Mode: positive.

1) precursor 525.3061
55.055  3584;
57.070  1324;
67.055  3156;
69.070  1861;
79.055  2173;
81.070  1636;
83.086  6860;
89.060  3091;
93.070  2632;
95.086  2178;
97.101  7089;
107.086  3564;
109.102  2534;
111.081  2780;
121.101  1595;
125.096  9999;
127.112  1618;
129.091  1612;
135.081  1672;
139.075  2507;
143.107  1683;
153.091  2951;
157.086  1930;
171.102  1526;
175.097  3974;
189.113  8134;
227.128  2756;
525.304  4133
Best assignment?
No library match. Candidate ion formulas, none certain: C28H45O9+ (100% of fragment height). By mass alone: 125.096 C8H13O+, 97.101 C7H13+, 83.086 C6H11+. tR 5.3 min.

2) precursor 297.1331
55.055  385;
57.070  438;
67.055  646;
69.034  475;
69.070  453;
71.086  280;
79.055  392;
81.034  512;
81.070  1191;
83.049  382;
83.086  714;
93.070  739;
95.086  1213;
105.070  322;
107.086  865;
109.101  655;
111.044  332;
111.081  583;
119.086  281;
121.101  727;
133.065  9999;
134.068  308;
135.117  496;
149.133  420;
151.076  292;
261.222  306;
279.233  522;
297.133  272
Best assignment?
Likely formula C15H20O6 ([M+H]+, ion C15H21O6+). tR 5.3 min.

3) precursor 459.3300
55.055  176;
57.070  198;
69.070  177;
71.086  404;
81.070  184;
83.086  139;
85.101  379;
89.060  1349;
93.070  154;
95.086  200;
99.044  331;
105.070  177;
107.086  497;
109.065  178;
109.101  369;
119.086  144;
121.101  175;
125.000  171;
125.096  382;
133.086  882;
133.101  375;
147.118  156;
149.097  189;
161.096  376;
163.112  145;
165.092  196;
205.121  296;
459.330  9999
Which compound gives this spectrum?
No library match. Candidate ion formulas, none certain: C25H47O7+ (95% of fragment height). By mass alone: 133.086 C6H13O3+, 107.086 C8H11+, 89.060 C4H9O2+. tR 5.3 min.

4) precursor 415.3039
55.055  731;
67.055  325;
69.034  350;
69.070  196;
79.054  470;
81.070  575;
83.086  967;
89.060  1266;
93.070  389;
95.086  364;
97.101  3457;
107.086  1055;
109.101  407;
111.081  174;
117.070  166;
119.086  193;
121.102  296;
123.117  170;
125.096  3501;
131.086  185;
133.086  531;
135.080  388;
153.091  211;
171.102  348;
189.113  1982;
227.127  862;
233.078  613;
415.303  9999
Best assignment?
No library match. Candidate ion formulas, none certain: C23H43O6+ (96% of fragment height). By mass alone: 125.096 C8H13O+, 97.101 C7H13+, 89.060 C4H9O2+. tR 5.3 min.

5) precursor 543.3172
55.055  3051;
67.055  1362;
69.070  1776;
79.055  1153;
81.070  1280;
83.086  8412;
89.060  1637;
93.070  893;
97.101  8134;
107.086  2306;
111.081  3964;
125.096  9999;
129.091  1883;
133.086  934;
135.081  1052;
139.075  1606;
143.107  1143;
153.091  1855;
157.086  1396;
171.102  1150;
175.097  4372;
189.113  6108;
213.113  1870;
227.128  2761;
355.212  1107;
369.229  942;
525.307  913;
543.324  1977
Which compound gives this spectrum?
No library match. Candidate ion formulas, none certain: C28H47O10+ (100% of fragment height). By mass alone: 125.096 C8H13O+, 97.101 C7H13+, 83.086 C6H11+. tR 5.3 min.

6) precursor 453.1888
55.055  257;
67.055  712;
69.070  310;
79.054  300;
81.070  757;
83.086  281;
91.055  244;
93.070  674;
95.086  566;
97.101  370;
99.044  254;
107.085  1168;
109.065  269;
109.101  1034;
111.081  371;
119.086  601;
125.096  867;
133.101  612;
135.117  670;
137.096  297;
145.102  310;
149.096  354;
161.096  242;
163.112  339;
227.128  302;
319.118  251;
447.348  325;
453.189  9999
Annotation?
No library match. No confident formula. By mass alone: 125.096 C8H13O+, 109.101 C8H13+, 107.085 C8H11+. tR 5.3 min.

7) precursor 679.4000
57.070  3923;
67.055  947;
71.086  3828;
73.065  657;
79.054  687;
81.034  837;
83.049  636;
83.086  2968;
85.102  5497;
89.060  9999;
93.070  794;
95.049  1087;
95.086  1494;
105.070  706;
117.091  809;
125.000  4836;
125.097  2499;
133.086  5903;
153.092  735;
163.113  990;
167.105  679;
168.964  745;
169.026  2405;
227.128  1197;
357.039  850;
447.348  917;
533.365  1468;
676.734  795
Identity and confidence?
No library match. No confident formula. By mass alone: 133.086 C6H13O3+, 89.060 C4H9O2+, 85.102 C6H13+. tR 5.3 min.

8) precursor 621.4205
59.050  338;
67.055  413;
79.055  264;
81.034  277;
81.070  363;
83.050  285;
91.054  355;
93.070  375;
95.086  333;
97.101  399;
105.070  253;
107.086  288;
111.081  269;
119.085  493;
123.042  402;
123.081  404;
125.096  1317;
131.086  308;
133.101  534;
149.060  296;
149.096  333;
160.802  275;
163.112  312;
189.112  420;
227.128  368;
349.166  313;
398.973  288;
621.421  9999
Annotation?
[M+Na]+ of C30H62O11; best candidate, uncertain: PPG (10), CC(O)COC(C)COC(C)COC(C)COC(C)COC(C)COC(C)COC(C)COC(C)COC(C)CO. This ion alone may not settle the call. tR 5.3 min.

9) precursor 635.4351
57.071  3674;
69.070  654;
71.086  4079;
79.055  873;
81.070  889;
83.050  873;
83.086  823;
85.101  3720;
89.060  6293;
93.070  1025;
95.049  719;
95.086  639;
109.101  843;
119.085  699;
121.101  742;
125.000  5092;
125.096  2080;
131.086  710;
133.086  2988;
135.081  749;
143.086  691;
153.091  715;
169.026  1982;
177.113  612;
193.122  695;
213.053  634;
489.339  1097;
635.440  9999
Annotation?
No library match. No confident formula. By mass alone: 89.060 C4H9O2+, 85.101 C6H13+, 71.086 C5H11+. tR 5.3 min.

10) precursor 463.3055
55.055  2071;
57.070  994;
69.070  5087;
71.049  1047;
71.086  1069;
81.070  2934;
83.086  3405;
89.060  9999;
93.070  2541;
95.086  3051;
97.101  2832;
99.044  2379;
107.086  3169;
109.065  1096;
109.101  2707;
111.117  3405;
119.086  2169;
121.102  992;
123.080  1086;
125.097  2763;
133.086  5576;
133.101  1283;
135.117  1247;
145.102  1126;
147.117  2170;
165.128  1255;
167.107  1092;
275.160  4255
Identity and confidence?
Tentative composition C27H43O6+. tR 5.3 min.

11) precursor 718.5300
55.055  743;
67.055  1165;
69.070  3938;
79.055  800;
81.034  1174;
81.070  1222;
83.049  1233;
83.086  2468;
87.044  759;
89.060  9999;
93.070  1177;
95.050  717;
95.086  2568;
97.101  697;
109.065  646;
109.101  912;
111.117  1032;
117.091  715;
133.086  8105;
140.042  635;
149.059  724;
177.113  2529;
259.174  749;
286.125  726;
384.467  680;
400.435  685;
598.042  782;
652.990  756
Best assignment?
[M+NH4]+ of C35H72O13; a weak lead is CCCCCCCCCCCOCCOCCOCCOCCOCCOCCOCCOCCOCCOCCOCCOCCO or something close to it. This scan alone may not settle the call. tR 5.3 min.
Chance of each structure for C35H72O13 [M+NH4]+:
  CCCCCCCCCCCOCCOCCOCCOCCOCCOCCOCCOCCOCCOCCOCCOCCO 17%
  other 83%

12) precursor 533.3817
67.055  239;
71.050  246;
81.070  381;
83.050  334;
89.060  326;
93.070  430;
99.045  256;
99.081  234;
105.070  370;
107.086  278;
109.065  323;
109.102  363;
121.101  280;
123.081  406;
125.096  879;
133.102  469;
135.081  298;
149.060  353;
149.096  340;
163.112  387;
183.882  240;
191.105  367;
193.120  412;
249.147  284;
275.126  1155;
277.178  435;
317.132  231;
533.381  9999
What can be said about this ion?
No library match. Candidate ion formulas, none certain: C30H54NaO6+ (100% of fragment height). By mass alone: 133.102 C10H13+, 125.096 C8H13O+, 93.070 C7H9+. tR 5.3 min.

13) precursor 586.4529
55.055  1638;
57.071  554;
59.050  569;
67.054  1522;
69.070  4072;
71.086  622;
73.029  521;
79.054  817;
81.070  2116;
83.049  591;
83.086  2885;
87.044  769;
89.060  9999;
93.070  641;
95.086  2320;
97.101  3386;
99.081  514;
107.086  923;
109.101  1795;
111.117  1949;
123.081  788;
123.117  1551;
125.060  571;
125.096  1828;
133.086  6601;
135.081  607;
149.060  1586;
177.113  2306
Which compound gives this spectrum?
Fragments: 133.086 C6H13O3+, 89.060 C4H9O2+, 69.070 C5H9+. [M+NH4]+ of C29H60O10; a weak lead is CCCCCCCCCCCOCCOCCOCCOCCOCCOCCOCCOCCOCCO or something close to it. tR 5.3 min.
Chance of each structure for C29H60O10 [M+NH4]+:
  CCCCCCCCCCCC(O)COCCOCCOCCOCCOCCOCCOCCOCCO (in silico) 11%
  CCCCCCCCCCCOCCOCCOCCOCCOCCOCCOCCOCCOCCO 5%
  other 84%

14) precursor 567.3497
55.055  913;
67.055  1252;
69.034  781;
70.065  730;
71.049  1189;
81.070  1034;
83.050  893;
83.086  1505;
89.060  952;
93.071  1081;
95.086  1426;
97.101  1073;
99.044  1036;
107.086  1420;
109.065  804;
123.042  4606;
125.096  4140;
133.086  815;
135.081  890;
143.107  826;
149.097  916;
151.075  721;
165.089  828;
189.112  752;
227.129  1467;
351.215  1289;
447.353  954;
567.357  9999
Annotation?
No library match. No confident formula. By mass alone: 125.096 C8H13O+, 95.086 C7H11+, 83.086 C6H11+. tR 5.3 min.

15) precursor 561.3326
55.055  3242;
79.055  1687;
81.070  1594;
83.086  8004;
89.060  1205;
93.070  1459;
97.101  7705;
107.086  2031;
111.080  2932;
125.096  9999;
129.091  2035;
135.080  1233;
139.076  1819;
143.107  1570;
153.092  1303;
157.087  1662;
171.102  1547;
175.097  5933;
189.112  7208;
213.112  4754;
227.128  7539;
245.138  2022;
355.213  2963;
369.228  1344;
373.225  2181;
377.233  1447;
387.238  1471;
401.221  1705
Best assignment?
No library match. Candidate ion formulas, none certain: C34H45N2O5+ (95% of fragment height). The first would be C34H44N2O5 as [M+H]+. By mass alone: 125.096 C8H13O+, 97.101 C7H13+, 83.086 C6H11+. tR 5.3 min.

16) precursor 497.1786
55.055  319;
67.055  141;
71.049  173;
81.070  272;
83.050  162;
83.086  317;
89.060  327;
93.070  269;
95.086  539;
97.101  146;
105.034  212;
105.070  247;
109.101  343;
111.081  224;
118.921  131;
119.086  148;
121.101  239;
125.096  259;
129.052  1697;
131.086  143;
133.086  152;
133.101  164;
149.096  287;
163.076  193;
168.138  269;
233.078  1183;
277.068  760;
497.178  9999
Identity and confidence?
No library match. Candidate ion formulas, none certain: C25H30NaO9+ (91% of fragment height). By mass alone: 109.101 C8H13+, 95.086 C7H11+, 89.060 C4H9O2+. tR 5.3 min.

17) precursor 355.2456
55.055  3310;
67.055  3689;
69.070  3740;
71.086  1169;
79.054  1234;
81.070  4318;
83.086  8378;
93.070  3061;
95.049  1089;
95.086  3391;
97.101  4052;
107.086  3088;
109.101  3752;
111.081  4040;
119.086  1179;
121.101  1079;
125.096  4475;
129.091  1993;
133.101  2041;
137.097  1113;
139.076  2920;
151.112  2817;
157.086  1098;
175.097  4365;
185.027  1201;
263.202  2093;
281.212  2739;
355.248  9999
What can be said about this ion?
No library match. Candidate ion formulas, none certain: C18H36NaO5+ (96% of fragment height). By mass alone: 125.096 C8H13O+, 83.086 C6H11+, 81.070 C6H9+. tR 5.2 min.

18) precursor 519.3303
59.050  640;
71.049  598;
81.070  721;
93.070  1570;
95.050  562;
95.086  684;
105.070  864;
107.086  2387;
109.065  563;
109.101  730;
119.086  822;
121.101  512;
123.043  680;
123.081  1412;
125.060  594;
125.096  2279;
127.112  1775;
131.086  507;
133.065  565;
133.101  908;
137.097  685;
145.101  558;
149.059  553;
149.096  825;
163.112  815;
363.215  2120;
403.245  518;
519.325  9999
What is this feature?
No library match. No confident formula. By mass alone: 127.112 C8H15O+, 125.096 C8H13O+, 107.086 C8H11+. tR 5.2 min.

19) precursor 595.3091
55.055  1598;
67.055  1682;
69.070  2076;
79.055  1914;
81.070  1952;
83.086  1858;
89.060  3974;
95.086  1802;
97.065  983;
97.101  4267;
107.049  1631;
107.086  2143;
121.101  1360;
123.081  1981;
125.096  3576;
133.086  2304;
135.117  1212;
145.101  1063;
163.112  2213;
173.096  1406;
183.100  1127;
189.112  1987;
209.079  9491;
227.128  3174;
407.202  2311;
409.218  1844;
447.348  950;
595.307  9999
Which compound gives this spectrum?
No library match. No confident formula. By mass alone: 125.096 C8H13O+, 97.101 C7H13+, 89.060 C4H9O2+. tR 5.3 min.

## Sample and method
Source: Homo sapiens
Instrument: Q Exactive
Study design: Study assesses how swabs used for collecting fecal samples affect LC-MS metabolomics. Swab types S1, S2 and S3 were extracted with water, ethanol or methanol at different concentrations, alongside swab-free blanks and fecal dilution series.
Extract: 50% ethanol
Material: feces
Swab type: S2
Method: C18 RP-UHPLC Q Exactive positive
Title: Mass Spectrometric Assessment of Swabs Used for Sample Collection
